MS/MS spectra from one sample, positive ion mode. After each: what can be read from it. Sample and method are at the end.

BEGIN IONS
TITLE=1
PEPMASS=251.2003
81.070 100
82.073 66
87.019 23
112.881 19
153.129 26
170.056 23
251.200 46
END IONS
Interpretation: Ion formula probably C16H27O2+. This scan alone may not settle the call. The spectrum may be mixed. Retention time: 72 s. Collision energy 30.

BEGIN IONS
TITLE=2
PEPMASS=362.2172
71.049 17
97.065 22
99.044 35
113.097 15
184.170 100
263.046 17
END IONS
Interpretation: Ion formula probably C17H32NO7+. This scan alone may not settle the call. Confidence 0.84. Retention time: 72 s. Collision energy 30.

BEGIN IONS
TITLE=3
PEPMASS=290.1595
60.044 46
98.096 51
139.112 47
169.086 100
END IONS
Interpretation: Ion formula probably C13H24NO6+. Confidence 0.64. Retention time: 72 s. Collision energy 30.
Possible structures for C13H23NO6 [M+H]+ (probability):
diethyl 2-[(2S)-4-methyl-1-nitropentan-2-yl]propanedioate, CCOC(=O)C(C(=O)OCC)C(CC(C)C)C[N+](=O)[O-] (0.18)
not listed (0.82)

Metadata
Instrument: Thermo Orbitrap ID-X Tribrid
Method: positive mode lipidomics, C18
Run type: pooled QC
Sample: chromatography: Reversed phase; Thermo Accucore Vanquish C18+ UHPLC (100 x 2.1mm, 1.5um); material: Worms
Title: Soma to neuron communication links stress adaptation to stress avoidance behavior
